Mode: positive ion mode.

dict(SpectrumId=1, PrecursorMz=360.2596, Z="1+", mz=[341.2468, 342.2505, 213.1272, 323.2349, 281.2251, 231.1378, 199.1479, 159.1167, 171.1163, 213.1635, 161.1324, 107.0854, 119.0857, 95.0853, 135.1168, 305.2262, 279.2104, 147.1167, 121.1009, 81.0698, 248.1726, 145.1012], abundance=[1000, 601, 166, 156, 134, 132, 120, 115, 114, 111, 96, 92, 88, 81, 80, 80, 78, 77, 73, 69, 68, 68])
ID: Best ion formula, uncertain: C23H35O3+. What was isolated is the M+1 isotope of that ion. (p = 0.79). Observed at 5.2 min.

dict(SpectrumId=2, PrecursorMz=313.2355, Z="1+", mz=[217.0495, 199.0385, 277.2161, 109.1013, 81.0700, 121.1012, 149.1326, 235.0599, 67.0543, 267.1721, 83.0855, 107.0856, 95.0854, 84.9598, 69.0700, 93.0699, 133.1008, 111.0804, 125.0960, 135.1168, 119.0856, 147.1168], abundance=[1000, 365, 256, 215, 175, 163, 150, 148, 141, 140, 137, 136, 134, 132, 130, 126, 125, 121, 120, 120, 112, 111], annotation=["", "", "C18H29O2+ (loss of 2 H2O)", "C8H13+", "C6H9+", "C9H13+ (loss of C9H20O4)", "C11H17+ (loss of C7H16O4)", "", "C5H7+", "", "C6H11+", "C8H11+", "C7H11+", "", "C5H9+", "C7H9+", "C10H13+ (loss of C8H20O4)", "C7H11O+", "C8H13O+ (loss of C10H20O3)", "C10H15+ (loss of C8H18O4)", "C9H11+ (loss of C9H22O4)", "C11H15+ (loss of C7H18O4)"])
ID: Ion formula C18H33O4+; adduct and structure open. (p = 1.00). Observed at 4.9 min.

dict(SpectrumId=3, PrecursorMz=408.2185, Z="1+", mz=[81.0699, 95.0854, 67.0544, 88.0394, 121.1013, 303.1778, 109.1010, 93.0698, 123.0441, 111.0442, 69.0699, 197.0273, 91.0542, 79.0542, 107.0856, 131.0852, 151.0214, 95.0128, 125.0054, 119.0859, 408.2205, 286.2164], abundance=[1000, 894, 841, 815, 731, 699, 621, 578, 576, 520, 498, 498, 484, 468, 464, 438, 437, 402, 384, 366, 352, 335], annotation=["C6H9+", "C7H11+", "C5H7+", "C3H6NO2+", "C9H13+", "C19H27OS+ (loss of C3H7NO3)", "C8H13+", "C7H9+", "C7H7O2+", "C6H7O2+", "C5H9+", "C9H9O3S+", "C7H7+", "C6H7+", "C8H11+", "C10H11+", "C8H7OS+", "C5H3O2+", "C6H5OS+", "C9H11+", "C22H34NO4S+ (precursor)", "C19H28NO+ (loss of C3H6O3S)"])
ID: Best ion formula, uncertain: C22H34NO4S+. (p = 0.55). Observed at 5.9 min.

dict(SpectrumId=4, PrecursorMz=302.3040, Z="1+", mz=[302.3049, 240.2683, 146.1046, 145.1011, 147.1077, 180.1015, 255.2070, 230.9436], abundance=[1000, 556, 155, 120, 94, 47, 32, 27], annotation=["C18H40NO2+ (precursor)", "C16H34N+ (loss of C2H6O2)", "", "", "", "", "", ""])
ID: Ion C18H40NO2+, likely [M+H]+ of C18H39NO2; structure open. (p = 0.90). Observed at 6.0 min.

dict(SpectrumId=5, PrecursorMz=470.3817, Z="1+", mz=[399.3254, 417.3358, 345.1797, 253.1951, 145.1014, 227.1789, 255.2108, 159.1169, 213.1637, 381.3134, 109.1012], abundance=[1000, 182, 137, 64, 61, 60, 57, 49, 48, 41, 34], annotation=["C27H43O2+ (loss of H9NO3)", "C27H45O3+ (loss of 2 H2O + NH3)", "", "C19H25+", "C11H13+", "C17H23+", "C19H27+", "C12H15+", "C16H21+", "C27H41O+ (loss of H11NO4)", ""])
ID: Likely Latimerol, CC(CCCC(CO)CO)C1CCC2C3C(O)CC4CC(O)CCC4(C)C3CC(O)C12C or a close isomer (C27H48O5, [M+NH4]+). (p = 0.90). Observed at 5.8 min.
Chance of each structure for C27H48O5 [M+NH4]+: Latimerol, CC(CCCC(CO)CO)C1CCC2C3C(O)CC4CC(O)CCC4(C)C3CC(O)C12C 0.14; something else 0.86

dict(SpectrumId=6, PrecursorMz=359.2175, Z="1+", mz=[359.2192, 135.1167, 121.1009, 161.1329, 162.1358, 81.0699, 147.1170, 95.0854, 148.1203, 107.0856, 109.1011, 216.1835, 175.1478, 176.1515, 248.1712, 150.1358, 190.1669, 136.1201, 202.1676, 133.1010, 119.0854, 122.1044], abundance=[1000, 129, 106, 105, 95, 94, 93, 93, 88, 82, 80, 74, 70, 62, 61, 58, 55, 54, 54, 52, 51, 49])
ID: Best ion formula, uncertain: C20H32NaO4+. A better scan would help confirm this. Observed at 5.6 min.

dict(SpectrumId=7, PrecursorMz=498.4245, Z="1+", mz=[84.0807, 385.3419, 400.3285, 399.3243, 86.0964, 322.3085, 385.1731, 129.1023, 81.0699, 85.0288, 147.1126, 403.1812, 173.0958], abundance=[1000, 539, 458, 405, 260, 254, 168, 97, 51, 45, 41, 40, 32], annotation=["C5H10N+", "C22H45N2O3+ (loss of C6H11NO)", "", "", "C5H12N+", "", "", "C6H13N2O+", "C6H9+", "C4H5O2+", "C6H15N2O2+", "", ""])
ID: Best ion formula, uncertain: C28H56N3O4+. (p = 0.74). Observed at 6.5 min.

dict(SpectrumId=8, PrecursorMz=407.3252, Z="1+", mz=[114.0914, 131.1179, 72.0808, 348.2898, 115.0867, 157.0969, 259.2050, 365.3169, 231.2108, 147.0806, 70.0652, 95.0856, 133.1013, 330.2791, 81.0699, 121.1012, 147.1167, 72.0444, 133.0654, 67.0543, 109.1013, 93.0698], abundance=[1000, 788, 198, 196, 158, 147, 140, 96, 73, 72, 71, 64, 59, 56, 49, 47, 45, 42, 41, 38, 38, 38], annotation=["C6H12NO+", "C6H15N2O+", "C4H10N+", "C22H38NO2+ (loss of C2H5NO)", "C5H11N2O+", "C7H13N2O2+", "C18H27O+ (loss of C6H16N2O2)", "C22H41N2O2+ (loss of C2H2O)", "C17H27+ (loss of C7H16N2O3)", "C10H11O+", "C4H8N+", "C7H11+", "C10H13+", "C22H36NO+ (loss of C2H7NO2)", "C6H9+", "C9H13+", "C11H15+", "C3H6NO+", "C9H9O+", "", "", ""])
ID: Ion C24H43N2O3+, likely [M+H]+ of C24H42N2O3; structure open. (p = 0.71). Observed at 5.8 min.

dict(SpectrumId=9, PrecursorMz=415.3185, Z="1+", mz=[118.0861, 125.0961, 109.1011, 81.0699, 397.3089, 415.3220, 97.1011, 379.2983, 287.2000, 95.0854, 107.0856, 145.1012, 189.1116, 121.1010, 269.1896, 230.1211, 251.1797, 315.2315, 133.1008, 83.0854, 85.0648, 201.1635], abundance=[1000, 928, 899, 760, 739, 667, 520, 499, 468, 413, 372, 370, 355, 311, 302, 298, 270, 268, 267, 264, 261, 238], annotation=["", "C8H13O+", "C8H13+", "C6H9+", "C27H41O2+ (loss of H2O)", "C27H43O3+ (precursor)", "C7H13+", "C27H39O+ (loss of 2 H2O)", "C19H27O2+ (loss of C8H16O)", "C7H11+", "C8H11+", "C11H13+", "", "C9H13+", "C19H25O+ (loss of C8H18O2)", "", "", "C21H31O2+ (loss of C6H12O)", "C10H13+", "C6H11+", "C5H9O+", "C15H21+"])
ID: Ion formula C27H43O3+; adduct and structure open. (p = 1.00). Observed at 5.1 min.

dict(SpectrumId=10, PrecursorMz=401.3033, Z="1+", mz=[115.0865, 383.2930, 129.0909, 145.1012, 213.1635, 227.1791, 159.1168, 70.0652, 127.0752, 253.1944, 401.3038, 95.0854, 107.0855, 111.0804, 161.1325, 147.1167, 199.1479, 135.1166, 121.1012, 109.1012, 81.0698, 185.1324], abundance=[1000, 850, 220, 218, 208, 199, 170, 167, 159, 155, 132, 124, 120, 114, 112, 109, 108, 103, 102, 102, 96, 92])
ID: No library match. No formula scored well. Precursor loses H2O to 383.2930. Small ions: 161.1325 C12H17+, 159.1168 C12H15+, 147.1167 C11H15+, 145.1012 C11H13+, 135.1166 C10H15+, 129.0909 C7H13O2+, 127.0752 C7H11O2+, 121.1012 C9H13+, 115.0865 C5H11N2O+, 111.0804 C7H11O+, 109.1012 C8H13+, 107.0855 C8H11+, 95.0854 C7H11+, 81.0698 C6H9+, 70.0652 C4H8N+. Observed at 5.9 min.

dict(SpectrumId=11, PrecursorMz=398.2282, Z="1+", mz=[257.2107, 357.2029, 109.1011, 95.0854, 251.1794, 145.1012, 356.1904, 253.1954, 379.3001, 81.0700, 57.0703, 71.0857, 169.1015, 183.1736, 83.0854, 85.1011, 361.2867, 225.1634, 143.0856, 197.1324, 159.1166, 171.1172], abundance=[1000, 912, 322, 243, 120, 115, 113, 111, 110, 108, 105, 100, 100, 89, 86, 81, 68, 64, 62, 62, 61, 61], annotation=["C15H29O3+ (loss of C2H8NO4P)", "C15H34O7P+ (loss of C2H3N)", "C8H13+", "C7H11+", "", "C11H13+", "", "", "", "C6H9+", "C4H9+", "C5H11+", "C13H13+", "C12H23O+", "C6H11+", "C6H13+", "", "", "C11H11+", "C15H17+", "C12H15+", "C13H15+"])
ID: Best ion formula, uncertain: C17H37NO7P+. (p = 0.74). Observed at 5.4 min.

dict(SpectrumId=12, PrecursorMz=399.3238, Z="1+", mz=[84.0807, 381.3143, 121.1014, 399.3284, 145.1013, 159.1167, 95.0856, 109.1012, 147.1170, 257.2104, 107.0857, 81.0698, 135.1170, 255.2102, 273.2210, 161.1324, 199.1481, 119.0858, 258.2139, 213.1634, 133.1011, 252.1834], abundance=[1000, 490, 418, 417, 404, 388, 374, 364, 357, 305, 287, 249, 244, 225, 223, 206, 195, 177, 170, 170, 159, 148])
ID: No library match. No formula scored well. Precursor loses H2O to 381.3143. Small ions: 161.1324 C12H17+, 159.1167 C12H15+, 147.1170 C11H15+, 145.1013 C11H13+, 135.1170 C10H15+, 133.1011 C10H13+, 121.1014 C9H13+, 119.0858 C9H11+, 109.1012 C8H13+, 107.0857 C8H11+, 95.0856 C7H11+, 84.0807 C5H10N+, 81.0698 C6H9+. Observed at 5.3 min.

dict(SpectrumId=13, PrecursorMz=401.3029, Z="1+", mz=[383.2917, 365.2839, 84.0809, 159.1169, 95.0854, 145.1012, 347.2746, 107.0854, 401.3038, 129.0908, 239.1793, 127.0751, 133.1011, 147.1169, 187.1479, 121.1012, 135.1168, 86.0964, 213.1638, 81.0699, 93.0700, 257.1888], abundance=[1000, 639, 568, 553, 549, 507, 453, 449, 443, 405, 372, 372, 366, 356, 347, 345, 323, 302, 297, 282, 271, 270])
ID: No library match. No formula scored well. Precursor loses 2 H2O to 365.2839. Small ions: 159.1169 C12H15+, 147.1169 C11H15+, 145.1012 C11H13+, 135.1168 C10H15+, 133.1011 C10H13+, 129.0908 C7H13O2+, 121.1012 C9H13+, 107.0854 C8H11+, 95.0854 C7H11+, 93.0700 C7H9+, 86.0964 C5H12N+, 84.0809 C5H10N+, 81.0699 C6H9+. Observed at 5.1 min.

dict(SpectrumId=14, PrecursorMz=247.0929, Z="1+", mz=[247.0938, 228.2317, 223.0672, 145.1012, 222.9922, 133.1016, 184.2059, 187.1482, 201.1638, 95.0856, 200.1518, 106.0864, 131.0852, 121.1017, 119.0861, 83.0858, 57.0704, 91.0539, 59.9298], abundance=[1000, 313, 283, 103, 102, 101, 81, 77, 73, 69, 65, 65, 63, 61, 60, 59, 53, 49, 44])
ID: Best ion formula, uncertain: C12H16NaO4+. Observed at 5.3 min.

dict(SpectrumId=15, PrecursorMz=377.1973, Z="1+", mz=[138.0583, 81.0698, 83.0853, 67.0543, 95.0855, 135.1169, 147.1168, 359.2172, 109.1010, 107.0853, 133.1010, 93.0700, 121.1010, 277.2159, 119.0858, 159.1168, 149.1326, 123.1166, 161.1324, 79.0543, 69.0700, 281.2277], abundance=[1000, 646, 490, 460, 441, 437, 367, 327, 318, 292, 287, 279, 278, 259, 233, 226, 224, 214, 135, 114, 113, 110], annotation=["", "C6H9+", "C6H11+", "C5H7+", "C7H11+", "C10H15+", "C11H15+", "", "C8H13+", "C8H11+", "C10H13+", "C7H9+", "C9H13+", "C18H29O2+ (loss of H4O4S)", "C9H11+", "C12H15+", "C11H17+", "C9H15+", "C12H17+", "C6H7+", "C5H9+", ""])
ID: Best ion formula, uncertain: C18H33O6S+. This ion alone may not settle the call. (p = 0.87). Observed at 5.1 min.

dict(SpectrumId=16, PrecursorMz=432.2361, Z="1+", mz=[119.0855, 135.0803, 372.2619, 354.2497, 390.2719, 336.2396, 109.0650, 97.0648, 107.0856, 391.2742, 355.2536, 373.2656, 98.0680, 110.0681, 69.0338, 129.0546, 95.0854, 357.2192, 389.2681], abundance=[1000, 462, 360, 280, 261, 198, 177, 173, 79, 78, 76, 74, 67, 65, 56, 52, 51, 48, 42], annotation=["C9H11+", "C9H11O+", "", "", "", "", "C7H9O+", "C6H9O+", "C8H11+", "", "", "", "", "", "C4H5O+", "C6H9O3+", "C7H11+", "", ""])
ID: Best ion formula, uncertain: C24H34NO6+. (p = 0.55). Observed at 6.0 min.

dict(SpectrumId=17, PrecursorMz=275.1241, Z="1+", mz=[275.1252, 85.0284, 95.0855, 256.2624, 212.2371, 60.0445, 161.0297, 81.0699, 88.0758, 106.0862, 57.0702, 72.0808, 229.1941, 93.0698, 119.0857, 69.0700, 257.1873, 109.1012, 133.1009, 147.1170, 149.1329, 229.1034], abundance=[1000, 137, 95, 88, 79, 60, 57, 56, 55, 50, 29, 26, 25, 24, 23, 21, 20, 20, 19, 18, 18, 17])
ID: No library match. No formula scored well. Small ions: 149.1329 C11H17+, 147.1170 C11H15+, 133.1009 C10H13+, 119.0857 C9H11+, 109.1012 C8H13+, 106.0862 C4H12NO2+, 95.0855 C7H11+, 93.0698 C7H9+, 88.0758 C4H10NO+, 85.0284 C4H5O2+, 81.0699 C6H9+, 72.0808 C4H10N+, 69.0700 C5H9+, 60.0445 C2H6NO+, 57.0702 C4H9+. Observed at 5.7 min.

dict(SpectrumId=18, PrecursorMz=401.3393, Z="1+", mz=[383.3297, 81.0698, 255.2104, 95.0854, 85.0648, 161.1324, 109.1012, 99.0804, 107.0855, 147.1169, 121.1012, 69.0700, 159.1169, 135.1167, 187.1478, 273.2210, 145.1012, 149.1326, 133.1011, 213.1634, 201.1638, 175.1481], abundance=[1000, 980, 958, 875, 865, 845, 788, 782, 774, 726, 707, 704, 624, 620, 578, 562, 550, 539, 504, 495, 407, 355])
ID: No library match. No formula scored well. Precursor loses H2O to 383.3297. Small ions: 161.1324 C12H17+, 159.1169 C12H15+, 149.1326 C11H17+, 147.1169 C11H15+, 145.1012 C11H13+, 135.1167 C10H15+, 133.1011 C10H13+, 121.1012 C9H13+, 109.1012 C8H13+, 107.0855 C8H11+, 99.0804 C6H11O+, 95.0854 C7H11+, 85.0648 C5H9O+, 81.0698 C6H9+, 69.0700 C5H9+. Observed at 5.8 min.

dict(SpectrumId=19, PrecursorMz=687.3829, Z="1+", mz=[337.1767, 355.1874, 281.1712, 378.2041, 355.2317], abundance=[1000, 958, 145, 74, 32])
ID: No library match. Formula candidates: C37H55N2O10+ (score 0.14, explains 89%). Observed at 5.3 min.

dict(SpectrumId=20, PrecursorMz=410.2881, Z="1+", mz=[410.2895, 189.1636, 109.1011, 60.0810, 133.1011, 119.0855, 67.0544, 85.0284, 99.0804, 84.0808, 207.1742, 71.0856, 81.0699, 107.0854, 95.0854, 123.1167, 144.1018, 121.1011, 147.1169, 85.0648, 91.0541, 93.0698], abundance=[1000, 691, 478, 314, 287, 279, 255, 252, 237, 230, 141, 124, 117, 117, 112, 108, 105, 92, 89, 87, 76, 76], annotation=["C23H40NO5+ (precursor)", "C14H21+", "C8H13+", "C3H10N+", "C10H13+", "C9H11+", "C5H7+", "C4H5O2+", "C6H11O+", "C5H10N+", "C14H23O+", "C5H11+", "C6H9+", "C8H11+", "C7H11+", "C9H15+", "C7H14NO2+", "C9H13+", "C11H15+", "C5H9O+", "C7H7+", "C7H9+"])
ID: Ion C23H40NO5+, likely [M+H]+ of C23H39NO5; structure open. (p = 0.82). Observed at 5.5 min.

dict(SpectrumId=21, PrecursorMz=281.2462, Z="1+", mz=[217.0493, 97.1011, 199.0388, 69.0699, 83.0854, 95.0854, 81.0698, 121.1010, 109.1011, 84.9596, 111.1168, 135.1167, 67.0543, 55.0546, 149.1325, 245.2262, 133.1010, 123.1167, 147.1166, 57.0701, 240.0652, 107.0855], abundance=[1000, 373, 351, 349, 334, 269, 250, 182, 181, 177, 151, 141, 137, 136, 132, 120, 116, 104, 104, 103, 99, 96], annotation=["", "C7H13+ (loss of C11H20O2)", "", "C5H9+", "C6H11+ (loss of C12H22O2)", "C7H11+ (loss of C11H22O2)", "C6H9+", "C9H13+ (loss of C9H20O2)", "C8H13+ (loss of C10H20O2)", "", "C8H15+ (loss of C10H18O2)", "C10H15+ (loss of C8H18O2)", "C5H7+", "C4H7+", "C11H17+ (loss of C7H16O2)", "C18H29+ (loss of 2 H2O)", "C10H13+ (loss of C8H20O2)", "C9H15+ (loss of C9H18O2)", "C11H15+ (loss of C7H18O2)", "C4H9+", "", "C8H11+ (loss of C10H22O2)"])
ID: Ion formula C18H33O2+; adduct and structure open. (p = 1.00). Observed at 5.7 min.

dict(SpectrumId=22, PrecursorMz=342.1714, Z="1+", mz=[237.1306, 123.0439, 342.1725, 238.1805, 111.0440, 221.1534, 220.1694, 235.1152, 230.1210, 151.0212, 69.0700, 207.1196, 323.2513, 57.0702, 153.1274, 88.0392, 107.0491, 253.1257, 197.1282, 119.0855, 155.0162, 296.1680], abundance=[1000, 911, 907, 659, 581, 451, 431, 371, 323, 322, 310, 297, 273, 269, 261, 256, 255, 220, 211, 206, 199, 198], annotation=["C14H21OS+ (loss of C3H7NO3)", "C7H7O2+", "C17H28NO4S+ (precursor)", "C14H24NO2+ (loss of C3H4O2S)", "C6H7O2+", "C14H21O2+ (loss of C3H7NO2S)", "C14H22NO+ (loss of C3H6O3S)", "C14H19OS+ (loss of C3H9NO3)", "C11H20NO2S+ (loss of C6H8O2)", "C8H7OS+ (loss of C9H21NO3)", "C5H9+", "C13H19S+ (loss of C4H9NO4)", "", "C4H9+", "C10H17O+ (loss of C7H11NO3S)", "C3H6NO2+", "C7H7O+", "C14H21O2S+ (loss of C3H7NO2)", "", "C9H11+", "C7H7O2S+ (loss of C10H21NO2)", "C16H26NO2S+ (loss of CH2O2)"])
ID: Best ion formula, uncertain: C17H28NO4S+. (p = 0.77). Observed at 4.9 min.

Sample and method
Sample origin: Nasua nasua
Instrument: Q Exactive
Material: feces
Method: LC-MS/MS, Q Exactive, DDA
Extract: 50% methanol
Dataset: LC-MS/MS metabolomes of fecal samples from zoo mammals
